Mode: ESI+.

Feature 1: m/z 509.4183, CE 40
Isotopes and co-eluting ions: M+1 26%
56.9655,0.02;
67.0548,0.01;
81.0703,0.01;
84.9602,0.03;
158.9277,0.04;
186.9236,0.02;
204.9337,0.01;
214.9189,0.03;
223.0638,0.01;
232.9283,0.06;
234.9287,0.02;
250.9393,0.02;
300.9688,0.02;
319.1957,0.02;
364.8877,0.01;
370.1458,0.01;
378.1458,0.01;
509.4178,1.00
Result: By mass alone: 81.0703 C6H9+, 67.0548 C5H7+. RT = 11.6 min

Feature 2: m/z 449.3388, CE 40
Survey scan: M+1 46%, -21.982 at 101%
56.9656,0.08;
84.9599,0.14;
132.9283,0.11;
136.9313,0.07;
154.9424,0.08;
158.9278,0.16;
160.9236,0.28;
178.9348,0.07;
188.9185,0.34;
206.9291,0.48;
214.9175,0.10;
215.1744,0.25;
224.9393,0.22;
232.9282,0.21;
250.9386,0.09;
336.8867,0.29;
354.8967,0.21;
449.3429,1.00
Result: No annotation. RT = 11.6 min

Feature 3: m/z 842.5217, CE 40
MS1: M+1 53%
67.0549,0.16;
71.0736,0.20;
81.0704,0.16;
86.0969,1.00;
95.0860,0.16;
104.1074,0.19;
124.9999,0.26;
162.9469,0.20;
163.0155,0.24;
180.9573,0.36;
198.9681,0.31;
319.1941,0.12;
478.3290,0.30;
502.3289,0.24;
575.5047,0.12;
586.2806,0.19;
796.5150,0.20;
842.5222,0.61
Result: By mass alone: 104.1074 C5H14NO+, 95.0860 C7H11+, 86.0969 C5H12N+, 81.0704 C6H9+, 67.0549 C5H7+. RT = 11.6 min

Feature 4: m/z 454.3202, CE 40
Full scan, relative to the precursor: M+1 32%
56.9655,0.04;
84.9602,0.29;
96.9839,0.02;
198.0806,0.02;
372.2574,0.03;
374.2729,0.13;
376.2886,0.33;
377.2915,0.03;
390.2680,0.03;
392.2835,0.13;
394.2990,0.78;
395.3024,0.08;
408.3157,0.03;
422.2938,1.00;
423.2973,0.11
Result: Candidate ion formulas, none certain: C22H48NO6S+, score 0.13. Losses from the precursor: CH4O to 422.2938, C2H4O2 to 394.2990. RT = 11.6 min

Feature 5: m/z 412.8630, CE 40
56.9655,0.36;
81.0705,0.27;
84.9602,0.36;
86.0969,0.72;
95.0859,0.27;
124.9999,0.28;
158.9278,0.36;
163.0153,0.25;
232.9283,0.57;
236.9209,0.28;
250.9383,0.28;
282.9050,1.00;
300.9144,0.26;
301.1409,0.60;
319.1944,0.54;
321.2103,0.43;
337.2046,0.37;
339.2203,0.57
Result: By mass alone: 95.0859 C7H11+, 86.0969 C5H12N+, 81.0705 C6H9+. The spectrum may be mixed. RT = 11.6 min

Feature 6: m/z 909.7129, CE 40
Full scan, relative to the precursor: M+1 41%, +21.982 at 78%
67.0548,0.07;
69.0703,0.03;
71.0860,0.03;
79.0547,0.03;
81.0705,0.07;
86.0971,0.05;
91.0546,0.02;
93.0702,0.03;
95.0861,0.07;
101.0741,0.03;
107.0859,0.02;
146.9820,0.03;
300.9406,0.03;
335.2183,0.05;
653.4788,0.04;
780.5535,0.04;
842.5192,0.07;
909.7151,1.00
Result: By mass alone: 107.0859 C8H11+, 95.0861 C7H11+, 93.0702 C7H9+, 91.0546 C7H7+, 86.0971 C5H12N+, 81.0705 C6H9+, 79.0547 C6H7+, 71.0860 C5H11+, 69.0703 C5H9+, 67.0548 C5H7+. RT = 11.6 min

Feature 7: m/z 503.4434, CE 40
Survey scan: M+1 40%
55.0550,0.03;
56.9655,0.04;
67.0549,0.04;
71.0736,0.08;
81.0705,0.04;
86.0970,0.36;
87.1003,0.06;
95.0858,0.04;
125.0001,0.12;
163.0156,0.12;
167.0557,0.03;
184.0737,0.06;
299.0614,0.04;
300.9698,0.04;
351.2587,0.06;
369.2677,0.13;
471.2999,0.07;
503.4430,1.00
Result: By mass alone: 95.0858 C7H11+, 86.0970 C5H12N+, 81.0705 C6H9+, 67.0549 C5H7+, 55.0550 C4H7+. RT = 11.6 min

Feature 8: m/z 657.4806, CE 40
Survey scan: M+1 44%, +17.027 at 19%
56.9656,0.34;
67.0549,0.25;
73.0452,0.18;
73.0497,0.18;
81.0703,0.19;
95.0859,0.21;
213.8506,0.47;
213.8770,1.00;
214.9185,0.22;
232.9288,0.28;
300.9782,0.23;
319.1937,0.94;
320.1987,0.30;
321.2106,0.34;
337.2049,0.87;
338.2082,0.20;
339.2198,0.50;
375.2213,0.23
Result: By mass alone: 95.0859 C7H11+, 81.0703 C6H9+, 67.0549 C5H7+. RT = 11.6 min

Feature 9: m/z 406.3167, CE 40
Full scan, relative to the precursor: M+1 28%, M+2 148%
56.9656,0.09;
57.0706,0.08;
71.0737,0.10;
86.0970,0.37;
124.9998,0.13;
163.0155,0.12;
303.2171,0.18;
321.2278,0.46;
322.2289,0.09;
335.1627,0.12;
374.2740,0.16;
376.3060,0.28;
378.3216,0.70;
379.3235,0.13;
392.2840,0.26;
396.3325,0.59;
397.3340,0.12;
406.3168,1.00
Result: Losses from the precursor: CO to 378.3216, CH2O to 376.3060. By mass alone: 86.0970 C5H12N+, 57.0706 C4H9+. RT = 11.6 min

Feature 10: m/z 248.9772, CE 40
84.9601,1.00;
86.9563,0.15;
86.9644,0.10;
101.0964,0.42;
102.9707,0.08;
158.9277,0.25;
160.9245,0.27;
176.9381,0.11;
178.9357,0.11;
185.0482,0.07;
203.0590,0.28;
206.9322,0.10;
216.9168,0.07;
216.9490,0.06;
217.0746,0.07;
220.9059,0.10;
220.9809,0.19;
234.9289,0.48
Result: Likely inorganic or metal-containing ion. The spectrum may be mixed. RT = 11.6 min

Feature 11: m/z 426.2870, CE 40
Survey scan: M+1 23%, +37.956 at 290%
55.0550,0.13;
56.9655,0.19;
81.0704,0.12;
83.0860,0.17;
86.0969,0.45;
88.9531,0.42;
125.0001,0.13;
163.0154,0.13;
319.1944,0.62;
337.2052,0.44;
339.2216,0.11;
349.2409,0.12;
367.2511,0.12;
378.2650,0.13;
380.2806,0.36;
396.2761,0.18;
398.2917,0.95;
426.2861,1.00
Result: Candidate ion formulas, none certain: C23H40NO6+, score 0.18. Losses from the precursor: CO to 398.2917, CH2O to 396.2761. By mass alone: 86.0969 C5H12N+, 83.0860 C6H11+, 81.0704 C6H9+, 55.0550 C4H7+. RT = 11.6 min

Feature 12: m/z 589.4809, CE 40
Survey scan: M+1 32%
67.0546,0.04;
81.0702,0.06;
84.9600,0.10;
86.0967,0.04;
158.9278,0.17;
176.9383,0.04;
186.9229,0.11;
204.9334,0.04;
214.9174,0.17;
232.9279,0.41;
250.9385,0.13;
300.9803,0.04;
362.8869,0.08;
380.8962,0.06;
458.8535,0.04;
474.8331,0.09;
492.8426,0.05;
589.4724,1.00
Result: By mass alone: 86.0967 C5H12N+, 81.0702 C6H9+, 67.0546 C5H7+. RT = 11.6 min

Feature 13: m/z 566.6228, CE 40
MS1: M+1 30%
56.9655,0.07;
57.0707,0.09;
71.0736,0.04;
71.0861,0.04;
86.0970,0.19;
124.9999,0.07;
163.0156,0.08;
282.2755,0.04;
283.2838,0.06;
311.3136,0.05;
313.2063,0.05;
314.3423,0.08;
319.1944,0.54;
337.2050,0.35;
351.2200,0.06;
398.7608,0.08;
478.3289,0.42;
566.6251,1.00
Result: By mass alone: 86.0970 C5H12N+, 71.0861 C5H11+, 57.0707 C4H9+. RT = 11.6 min

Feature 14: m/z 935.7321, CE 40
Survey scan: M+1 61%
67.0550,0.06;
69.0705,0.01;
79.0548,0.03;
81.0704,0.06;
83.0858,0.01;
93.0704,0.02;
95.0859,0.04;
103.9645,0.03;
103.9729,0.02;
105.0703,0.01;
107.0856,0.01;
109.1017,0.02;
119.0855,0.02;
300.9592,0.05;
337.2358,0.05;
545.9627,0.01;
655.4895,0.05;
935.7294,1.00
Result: Ion formula probably C57H100NaO8+. RT = 11.6 min.
Fragment ions: m/z 67.0550 C5H7+; m/z 69.0705 C5H9+; m/z 79.0548 C6H7+; m/z 81.0704 C6H9+; m/z 83.0858 C6H11+; m/z 93.0704 C7H9+; m/z 95.0859 C7H11+; m/z 105.0703 C8H9+; m/z 107.0856 C8H11+; m/z 109.1017 C8H13+; m/z 119.0855 C9H11+; m/z 337.2358 C18H34NaO4+; m/z 655.4895 C39H68NaO6+; m/z 935.7294 C57H100NaO8+ (precursor)

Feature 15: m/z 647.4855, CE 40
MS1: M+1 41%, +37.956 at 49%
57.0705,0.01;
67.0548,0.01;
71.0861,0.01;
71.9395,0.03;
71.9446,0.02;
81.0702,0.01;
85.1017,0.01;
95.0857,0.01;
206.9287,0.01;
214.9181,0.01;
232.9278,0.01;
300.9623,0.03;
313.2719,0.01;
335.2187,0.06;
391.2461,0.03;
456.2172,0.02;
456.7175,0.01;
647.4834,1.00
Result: Ion formula probably C37H68NaO7+. RT = 11.6 min.
Fragment ions: m/z 57.0705 C4H9+; m/z 67.0548 C5H7+; m/z 71.0861 C5H11+; m/z 81.0702 C6H9+; m/z 85.1017 C6H13+; m/z 95.0857 C7H11+; m/z 335.2187 C18H32NaO4+; m/z 391.2461 C21H36NaO5+; m/z 647.4834 C37H68NaO7+ (precursor)

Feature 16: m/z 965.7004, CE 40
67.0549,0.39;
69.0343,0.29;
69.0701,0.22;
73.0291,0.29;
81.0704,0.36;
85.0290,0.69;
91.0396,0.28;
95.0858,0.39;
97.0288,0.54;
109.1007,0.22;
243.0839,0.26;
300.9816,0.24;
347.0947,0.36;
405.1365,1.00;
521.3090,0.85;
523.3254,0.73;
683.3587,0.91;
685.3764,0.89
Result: By mass alone: 109.1007 C8H13+, 97.0288 C5H5O2+, 95.0858 C7H11+, 91.0396 C3H7O3+, 85.0290 C4H5O2+, 81.0704 C6H9+, 73.0291 C3H5O2+, 69.0701 C5H9+, 69.0343 C4H5O+, 67.0549 C5H7+. The spectrum may be mixed. RT = 11.6 min

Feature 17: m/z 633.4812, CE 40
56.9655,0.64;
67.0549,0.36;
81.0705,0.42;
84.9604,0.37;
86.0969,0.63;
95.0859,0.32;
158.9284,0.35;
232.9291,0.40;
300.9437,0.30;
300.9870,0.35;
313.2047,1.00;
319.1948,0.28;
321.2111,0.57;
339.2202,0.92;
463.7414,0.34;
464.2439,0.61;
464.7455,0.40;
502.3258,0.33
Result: By mass alone: 95.0859 C7H11+, 86.0969 C5H12N+, 81.0705 C6H9+, 67.0549 C5H7+. The spectrum may be mixed. RT = 11.6 min

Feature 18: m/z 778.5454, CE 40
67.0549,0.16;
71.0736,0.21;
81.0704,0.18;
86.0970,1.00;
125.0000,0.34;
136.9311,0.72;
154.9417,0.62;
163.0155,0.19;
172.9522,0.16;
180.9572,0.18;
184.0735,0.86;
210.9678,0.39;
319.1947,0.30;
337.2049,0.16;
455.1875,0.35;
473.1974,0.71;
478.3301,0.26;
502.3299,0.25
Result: By mass alone: 86.0970 C5H12N+, 81.0704 C6H9+, 67.0549 C5H7+. The spectrum may be mixed. RT = 11.6 min

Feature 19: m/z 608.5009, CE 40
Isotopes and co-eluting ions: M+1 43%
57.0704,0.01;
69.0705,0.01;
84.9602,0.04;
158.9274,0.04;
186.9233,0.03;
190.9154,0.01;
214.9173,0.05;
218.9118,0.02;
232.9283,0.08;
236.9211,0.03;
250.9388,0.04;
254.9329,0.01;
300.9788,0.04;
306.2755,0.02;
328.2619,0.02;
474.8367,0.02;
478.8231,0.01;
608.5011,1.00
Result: Likely inorganic or metal-containing ion. RT = 11.6 min

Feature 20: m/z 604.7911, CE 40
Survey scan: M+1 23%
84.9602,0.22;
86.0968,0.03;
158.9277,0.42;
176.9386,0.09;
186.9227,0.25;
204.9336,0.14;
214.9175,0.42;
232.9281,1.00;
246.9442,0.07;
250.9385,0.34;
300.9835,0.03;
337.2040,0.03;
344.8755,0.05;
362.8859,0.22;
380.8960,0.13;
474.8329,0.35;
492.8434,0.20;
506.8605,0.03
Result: Likely inorganic or metal-containing ion. RT = 11.6 min

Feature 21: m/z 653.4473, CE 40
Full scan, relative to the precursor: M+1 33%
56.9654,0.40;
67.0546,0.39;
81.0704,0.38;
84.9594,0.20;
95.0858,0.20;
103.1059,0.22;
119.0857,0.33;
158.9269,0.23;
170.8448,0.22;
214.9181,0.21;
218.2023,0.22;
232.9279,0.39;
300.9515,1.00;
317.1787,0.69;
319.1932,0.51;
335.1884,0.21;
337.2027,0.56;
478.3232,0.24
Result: By mass alone: 119.0857 C9H11+, 95.0858 C7H11+, 81.0704 C6H9+, 67.0546 C5H7+. RT = 11.6 min

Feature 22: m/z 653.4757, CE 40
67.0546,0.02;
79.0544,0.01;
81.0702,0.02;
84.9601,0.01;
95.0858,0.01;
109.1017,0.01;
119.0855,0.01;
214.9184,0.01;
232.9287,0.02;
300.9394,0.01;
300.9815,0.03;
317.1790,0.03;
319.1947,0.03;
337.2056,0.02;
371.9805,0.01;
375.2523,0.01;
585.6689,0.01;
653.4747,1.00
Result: Ion formula probably C39H66NaO6+. The call may need more than this one scan. The spectrum may be mixed. RT = 11.6 min

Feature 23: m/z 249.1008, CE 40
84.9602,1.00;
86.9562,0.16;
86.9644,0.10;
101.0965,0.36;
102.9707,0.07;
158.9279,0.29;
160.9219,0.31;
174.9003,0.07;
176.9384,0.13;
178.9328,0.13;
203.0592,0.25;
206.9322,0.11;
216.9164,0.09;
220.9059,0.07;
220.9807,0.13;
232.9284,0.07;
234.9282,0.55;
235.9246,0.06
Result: Likely inorganic or metal-containing ion. The spectrum may be mixed. RT = 11.6 min

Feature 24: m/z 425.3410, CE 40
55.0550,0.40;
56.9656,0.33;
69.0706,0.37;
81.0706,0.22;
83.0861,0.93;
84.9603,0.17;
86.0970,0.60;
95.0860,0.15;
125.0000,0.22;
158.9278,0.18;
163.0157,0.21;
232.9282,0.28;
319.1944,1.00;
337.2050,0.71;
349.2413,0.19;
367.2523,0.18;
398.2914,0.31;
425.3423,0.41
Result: By mass alone: 95.0860 C7H11+, 86.0970 C5H12N+, 83.0861 C6H11+, 81.0706 C6H9+, 69.0706 C5H9+, 55.0550 C4H7+. The spectrum may be mixed. RT = 11.6 min

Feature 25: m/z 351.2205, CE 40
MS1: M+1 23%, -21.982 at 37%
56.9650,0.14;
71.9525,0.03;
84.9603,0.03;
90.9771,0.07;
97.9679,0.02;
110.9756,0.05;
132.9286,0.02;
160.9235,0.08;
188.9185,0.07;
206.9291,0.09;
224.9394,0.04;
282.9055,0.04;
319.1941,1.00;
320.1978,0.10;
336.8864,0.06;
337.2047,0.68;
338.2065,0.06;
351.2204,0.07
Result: Losses from the precursor: CH4O to 319.1941. RT = 11.6 min

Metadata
Organism or sample type: Triticum aestivum
Instrument: Thermo Q Exactive HF-X Orbitrap
Sample: strain: Zhengmai 7698; material: grain; method: positive polarity, C18; extract: 80% methanol; cultivar: ZM7698; sample source: wheat grains
Dataset: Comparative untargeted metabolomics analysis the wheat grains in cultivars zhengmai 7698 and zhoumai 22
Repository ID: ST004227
